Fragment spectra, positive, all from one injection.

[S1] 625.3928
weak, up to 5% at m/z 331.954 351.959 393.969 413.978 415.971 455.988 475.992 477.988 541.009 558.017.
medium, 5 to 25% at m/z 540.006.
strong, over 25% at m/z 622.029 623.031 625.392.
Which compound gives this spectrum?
Ion formula probably C32H58NaO10+. This ion alone may not settle the call. Some main peaks are unassigned, so the spectrum may be mixed. tR 411 s.

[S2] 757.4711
weak, up to 5% at m/z 135.117 [C10H15+] 150.135 151.112 [C10H15O+] 177.164 [C13H21+] 203.178 209.153 [C13H21O2+] 249.185 [C16H25O2+] 250.190 263.199 [C15H28NaO2+] 264.202 277.215 [C18H29O2+] 324.275.
medium, 5 to 25% at m/z 149.132 [C11H17+] 163.147 [C12H19+] 195.137 [C12H19O2+] 323.273 [C24H35+] 341.282 342.287 361.300.
strong, over 25% at m/z 359.295 [C24H39O2+] 360.298 757.471 [precursor].
What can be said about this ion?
Ion C38H70NaO13+, likely [M+Na]+ of C38H70O13; structure open. This ion alone may not settle the call. Confidence 0.74. tR 412 s.

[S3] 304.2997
weak, up to 5% at m/z 81.053.
medium, 5 to 25% at m/z 80.050 [C5H6N+].
strong, over 25% at m/z 304.299 [precursor].
Which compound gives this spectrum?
Cetylpyridinium, CCCCCCCCCCCCCCCC[n+]1ccccc1 or a close isomer (C21H38N, [M]+). Class: Pyridines and derivatives. Confidence 0.91. tR 412 s.
Possible structures for C21H38N [M]+ (probability): Cetylpyridinium, CCCCCCCCCCCCCCCC[n+]1ccccc1 91%; none of these 9%

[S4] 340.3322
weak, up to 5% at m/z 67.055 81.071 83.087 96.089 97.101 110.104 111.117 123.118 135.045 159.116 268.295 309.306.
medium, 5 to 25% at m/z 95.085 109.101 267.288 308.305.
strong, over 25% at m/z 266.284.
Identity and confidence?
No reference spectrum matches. Formula candidates: C20H42N3O+ (score 0.79, explains 62%). The first would be C20H41N3O as [M+H]+. Assuming C20H42N3O+: assigned ions: 308.305 C19H38N3+, 266.284 C18H36N+, 109.101 C8H13+, 95.085 C7H11+. tR 414 s.

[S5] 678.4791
medium, 5 to 25% at m/z 121.064 [C8H9O+] 131.071 [C6H11O3+] 134.090 147.079 178.116 209.116 [C12H17O3+] 248.209 273.221 [C19H29O+] 292.235 335.258 [C21H35O3+] 535.309 [C26H47O11+] 662.457 675.396 675.895.
strong, over 25% at m/z 89.060 [C4H9O2+] 133.085 [C6H13O3+] 165.091 [C10H13O2+] 177.112 [C8H17O4+] 247.205 [C17H27O+] 291.232 [C19H31O2+] 661.455 678.478 [precursor].
Identity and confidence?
Tentatively CCCCCCCCCc1ccc(OCCOCCOCCOCCOCCOCCOCCOCCOCCOCCO)cc1 or a related isomer (C35H64O11, [M+NH4]+). Confidence 0.51. tR 415 s.
Possible structures for C35H64O11 [M+NH4]+ (probability): CCCCCCCCCc1ccc(OCCOCCOCCOCCOCCOCCOCCOCCOCCOCCO)cc1 27%; CCCCCCC(C)(C)c1ccc(OCCOCCOCCOCCOCCOCCOCCOCCOCCOCCO)cc1 16%; CC(C)CC(C)CC(C)c1ccc(OCCOCCOCCOCCOCCOCCOCCOCCOCCOCCO)cc1 4%; none of these 53%

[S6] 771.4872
weak, up to 5% at m/z 133.086 [C6H13O3+] 177.111 247.205 [C17H27O+] 397.270 398.279.
strong, over 25% at m/z 771.487 [precursor].
Which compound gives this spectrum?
Ion formula probably C39H72NaO13+. This ion alone may not settle the call. Confidence 0.53. tR 420 s.

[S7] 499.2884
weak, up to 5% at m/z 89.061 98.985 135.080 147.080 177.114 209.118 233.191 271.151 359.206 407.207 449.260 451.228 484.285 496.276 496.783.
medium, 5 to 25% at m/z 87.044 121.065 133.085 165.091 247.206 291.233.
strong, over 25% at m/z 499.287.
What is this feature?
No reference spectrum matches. No formula scored well. Low-mass fragments fit 135.080 C9H11O+, 121.065 C8H9O+, 87.044 C4H7O2+. tR 421 s.

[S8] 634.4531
medium, 5 to 25% at m/z 104.017 147.081 [C10H11O+] 149.095 [C10H13O+] 191.108 209.118 [C12H17O3+] 221.138 [C10H21O5+] 233.192 248.209 273.220 292.237 335.257 [C21H35O3+] 491.283 [C24H43O10+] 618.431 634.456 [precursor].
strong, over 25% at m/z 89.060 [C4H9O2+] 121.065 [C8H9O+] 133.086 [C6H13O3+] 165.090 [C10H13O2+] 177.113 247.206 [C17H27O+] 291.233 617.426 [C33H61O10+ (loss of NH3)].
Which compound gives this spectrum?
[M+NH4]+ of C33H60O10; best candidate, uncertain: Nonoxynol-9, CCCCCCCCCc1ccc(OCCOCCOCCOCCOCCOCCOCCOCCOCCO)cc1. Class: Phenol ethers. Confidence 0.53. tR 421 s.
Possible structures for C33H60O10 [M+NH4]+ (probability): Nonoxynol-9, CCCCCCCCCc1ccc(OCCOCCOCCOCCOCCOCCOCCOCCOCCO)cc1 53%; CCC(C)CCC(CC)c1ccc(OCCOCCOCCOCCOCCOCCOCCOCCOCCO)cc1 7%; CCC(C)CC(C)(CC)c1ccc(OCCOCCOCCOCCOCCOCCOCCOCCOCCO)cc1 6%; CCCCCCC(C)(C)c1ccc(OCCOCCOCCOCCOCCOCCOCCOCCOCCO)cc1 5%; none of these 29%

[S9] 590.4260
medium, 5 to 25% at m/z 85.101 [C6H13+] 104.017 147.079 [C10H11O+] 149.096 [C10H13O+] 163.112 [C11H15O+] 167.104 209.115 221.137 248.209 292.235 335.259 447.259 [C22H39O9+] 573.401 [C31H57O9+ (loss of NH3)] 574.405 590.421 [precursor].
strong, over 25% at m/z 89.060 121.065 [C8H9O+] 133.086 165.092 [C10H13O2+] 177.111 247.205 [C17H27O+] 291.233 [C19H31O2+].
Which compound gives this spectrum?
Tentatively CCCCCCCCCc1ccc(OCCOCCOCCOCCOCCOCCOCCOCCO)cc1 or a related isomer (C31H56O9, [M+NH4]+). Confidence 0.52. tR 422 s.
Possible structures for C31H56O9 [M+NH4]+ (probability): CCCCCCCCCc1ccc(OCCOCCOCCOCCOCCOCCOCCOCCO)cc1 30%; CCCCCCC(C)(C)c1ccc(OCCOCCOCCOCCOCCOCCOCCOCCO)cc1 20%; none of these 50%

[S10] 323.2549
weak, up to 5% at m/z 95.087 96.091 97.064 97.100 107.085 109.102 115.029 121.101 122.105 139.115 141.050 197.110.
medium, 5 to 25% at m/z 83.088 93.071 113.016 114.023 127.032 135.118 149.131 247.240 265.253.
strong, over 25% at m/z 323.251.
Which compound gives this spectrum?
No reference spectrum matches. No formula scored well. Low-mass fragments fit 121.101 C9H13+, 107.085 C8H11+, 97.064 C6H9O+. tR 423 s.

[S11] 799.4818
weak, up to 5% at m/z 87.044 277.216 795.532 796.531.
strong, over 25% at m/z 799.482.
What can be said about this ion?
Ion formula C40H72NaO14+; adduct and structure open. This ion alone may not settle the call. tR 424 s.

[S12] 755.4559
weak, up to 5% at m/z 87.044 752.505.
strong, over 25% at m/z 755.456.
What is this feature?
Ion formula C38H68NaO13+; adduct and structure open. This ion alone may not settle the call. tR 425 s.

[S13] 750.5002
weak, up to 5% at m/z 149.097 [C10H13O+] 177.112 [C8H17O4+] 263.148 [C12H23O6+] 733.473 [C38H69O13+ (loss of NH3)].
medium, 5 to 25% at m/z 88.047 89.059 [C4H9O2+] 121.065 [C8H9O+] 131.070 [C6H11O3+] 133.086 [C6H13O3+] 147.079 165.091 [C10H13O2+] 175.097 [C8H15O4+] 209.116 [C12H17O3+] 219.122 [C10H19O5+] 234.193 259.205 [C18H27O+] 278.220 321.242 [C20H33O3+].
strong, over 25% at m/z 87.044 [C4H7O2+] 233.190 [C16H25O+] 277.216 [C18H29O2+] 750.500 [precursor].
What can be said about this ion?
Tentatively CCCCCCCCc1ccc(OCCOCCOCCOCCOCCOCCOCCOCCOCCOCCOCCOC(C)=O)cc1 or a related isomer (C38H68O13, [M+NH4]+). Confidence 0.51. tR 426 s.
Possible structures for C38H68O13 [M+NH4]+ (probability): CCCCCCCCc1ccc(OCCOCCOCCOCCOCCOCCOCCOCCOCCOCCOCCOC(C)=O)cc1 30%; CC(=O)OCCOCCOCCOCCOCCOCCOCCOCCOCCOCCOCCOc1ccc(C(C)(C)CC(C)(C)C)cc1 (in silico) 11%; none of these 59%

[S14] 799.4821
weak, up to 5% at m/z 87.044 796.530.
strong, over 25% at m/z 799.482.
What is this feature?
Ion formula C40H72NaO14+; adduct and structure open. This ion alone may not settle the call. tR 426 s.

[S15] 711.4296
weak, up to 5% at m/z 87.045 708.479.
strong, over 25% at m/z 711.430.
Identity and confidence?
Ion formula probably C36H64NaO12+. This ion alone may not settle the call. tR 426 s.

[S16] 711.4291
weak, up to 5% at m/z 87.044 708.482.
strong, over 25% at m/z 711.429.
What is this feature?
Ion formula probably C36H64NaO12+. This ion alone may not settle the call. tR 427 s.

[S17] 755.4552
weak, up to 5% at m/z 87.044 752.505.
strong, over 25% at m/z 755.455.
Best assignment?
Ion formula C38H68NaO13+; adduct and structure open. This ion alone may not settle the call. tR 428 s.

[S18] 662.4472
weak, up to 5% at m/z 88.048 89.059 [C4H9O2+] 149.096 [C10H13O+] 177.112 [C8H17O4+] 259.205 [C18H27O+] 263.147.
medium, 5 to 25% at m/z 121.064 [C8H9O+] 131.069 [C6H11O3+] 133.086 [C6H13O3+] 147.080 [C10H11O+] 165.091 [C10H13O2+] 175.096 [C8H15O4+] 191.107 209.117 [C12H17O3+] 219.122 [C10H19O5+] 234.193 278.220 321.242 [C20H33O3+].
strong, over 25% at m/z 87.044 [C4H7O2+] 233.190 [C16H25O+] 277.216 [C18H29O2+] 662.447 [precursor].
Identity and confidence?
Tentatively CCCCCCCCc1ccc(OCCOCCOCCOCCOCCOCCOCCOCCOCCOC(C)=O)cc1 or a related isomer (C34H60O11, [M+NH4]+). Confidence 0.52. tR 428 s.
Possible structures for C34H60O11 [M+NH4]+ (probability): CCCCCCCCc1ccc(OCCOCCOCCOCCOCCOCCOCCOCCOCCOC(C)=O)cc1 22%; CC(=O)OCCOCCOCCOCCOCCOCCOCCOCCOCCOc1ccc(C(C)(C)CC(C)(C)C)cc1 (in silico) 6%; none of these 72%

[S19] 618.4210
medium, 5 to 25% at m/z 88.047 89.060 [C4H9O2+] 121.064 [C8H9O+] 131.070 [C6H11O3+] 133.085 [C6H13O3+] 147.080 [C10H11O+] 149.095 [C10H13O+] 165.090 [C10H13O2+] 175.097 [C8H15O4+] 209.118 [C12H17O3+] 219.123 [C10H19O5+] 234.193 278.220 321.243 [C20H33O3+] 475.995 477.991 558.019.
strong, over 25% at m/z 87.044 [C4H7O2+] 233.189 [C16H25O+] 277.216 [C18H29O2+] 540.005 618.421 [precursor].
Identity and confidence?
Tentatively CCCCCCCCc1ccc(OCCOCCOCCOCCOCCOCCOCCOCCOC(C)=O)cc1 or a related isomer (C32H56O10, [M+NH4]+). Confidence 0.51. tR 429 s.
Possible structures for C32H56O10 [M+NH4]+ (probability): CCCCCCCCc1ccc(OCCOCCOCCOCCOCCOCCOCCOCCOC(C)=O)cc1 28%; CC(=O)OCCOCCOCCOCCOCCOCCOCCOCCOc1ccc(C(C)(C)CC(C)(C)C)cc1 (in silico) 11%; none of these 61%

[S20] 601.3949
weak, up to 5% at m/z 88.047 89.059 [C4H9O2+] 93.069 119.051 131.070 [C6H11O3+] 149.095 163.114 177.128 209.118 261.220 275.239 321.238 541.332.
medium, 5 to 25% at m/z 121.065 [C8H9O+] 133.086 [C6H13O3+] 147.080 [C10H11O+] 165.090 234.193 278.217.
strong, over 25% at m/z 87.044 [C4H7O2+] 233.189 [C16H25O+] 277.217 [C18H29O2+].
What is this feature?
[M+H]+ of C32H56O10; best candidate, uncertain: CCCCCCCCc1ccc(OCCOCCOCCOCCOCCOCCOCCOCCOC(C)=O)cc1. Class: Phenol ethers. Confidence 0.61. tR 431 s.
Possible structures for C32H56O10 [M+H]+ (probability): CCCCCCCCc1ccc(OCCOCCOCCOCCOCCOCCOCCOCCOC(C)=O)cc1 61%; CCCCCCCCc1ccc(OCCOCCOCCOCCOCCOCCOCCOCCC(=O)OC)cc1 3%; none of these 36%

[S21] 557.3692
weak, up to 5% at m/z 89.058 101.063 122.066 131.071 149.132 234.196 261.217.
medium, 5 to 25% at m/z 88.049 121.064 [C8H9O+] 133.085 [C6H13O3+] 147.081 [C10H11O+] 149.095 [C10H13O+] 165.091 [C10H13O2+] 209.117 [C12H17O3+] 278.217 321.247 343.223.
strong, over 25% at m/z 87.044 [C4H7O2+] 233.189 [C16H25O+] 277.215 [C18H29O2+].
What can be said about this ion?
[M+H]+ of C30H52O9; best candidate, uncertain: CCCCCCCCc1ccc(OCCOCCOCCOCCOCCOCCOCCOC(C)=O)cc1. Class: Phenol ethers. Confidence 0.61. tR 433 s.
Possible structures for C30H52O9 [M+H]+ (probability): CCCCCCCCc1ccc(OCCOCCOCCOCCOCCOCCOCCOC(C)=O)cc1 61%; none of these 39%

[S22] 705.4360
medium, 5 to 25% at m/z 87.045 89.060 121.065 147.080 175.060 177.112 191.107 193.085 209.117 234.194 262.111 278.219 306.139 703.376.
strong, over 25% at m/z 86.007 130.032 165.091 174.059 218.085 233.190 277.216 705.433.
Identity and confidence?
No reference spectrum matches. No formula scored well. Low-mass fragments fit 121.065 C8H9O+, 89.060 C4H9O2+. tR 439 s.

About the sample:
Source: Homo sapiens
Mass spectrometer: maXis
Study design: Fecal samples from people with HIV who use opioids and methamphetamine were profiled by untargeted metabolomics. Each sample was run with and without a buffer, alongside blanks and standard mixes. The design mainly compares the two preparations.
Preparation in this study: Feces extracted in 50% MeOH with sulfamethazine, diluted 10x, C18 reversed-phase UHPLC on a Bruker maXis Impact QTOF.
Extract: 50% methanol
Material: feces
Clinical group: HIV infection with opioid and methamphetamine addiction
Treatment: with buffer
Method: C18 RP-UHPLC, Bruker maXis Impact
Title: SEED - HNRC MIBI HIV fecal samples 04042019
